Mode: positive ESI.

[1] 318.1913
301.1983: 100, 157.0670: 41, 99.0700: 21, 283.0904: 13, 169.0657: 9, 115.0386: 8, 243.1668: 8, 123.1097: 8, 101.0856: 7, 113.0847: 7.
The ion is C15H28NO6+. A better scan would help confirm this. Some main peaks are unassigned, so the spectrum may be mixed. It comes off at 731 s.

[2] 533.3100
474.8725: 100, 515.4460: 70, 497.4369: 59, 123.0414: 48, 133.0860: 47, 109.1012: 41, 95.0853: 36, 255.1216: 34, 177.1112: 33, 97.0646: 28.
Small ions: 133.0860 C6H13O3+, 109.1012 C8H13+, 95.0853 C7H11+. Possible markers: 133.0860 (polyethylene glycol unit). Formula: undetermined. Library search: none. It comes off at 732 s.

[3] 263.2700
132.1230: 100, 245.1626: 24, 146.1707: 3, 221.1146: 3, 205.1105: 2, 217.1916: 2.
Tentative composition C14H35N2O2+. A better scan would help confirm this. Some main peaks are unassigned, so the spectrum may be mixed. It comes off at 734 s.

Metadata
Instrument: LTQ Velos ETD
Preparation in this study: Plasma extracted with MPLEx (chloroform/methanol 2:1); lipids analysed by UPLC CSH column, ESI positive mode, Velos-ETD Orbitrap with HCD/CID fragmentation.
Sample: method: LC-MS/MS lipidomics, positive mode; run type: pooled QC
Title: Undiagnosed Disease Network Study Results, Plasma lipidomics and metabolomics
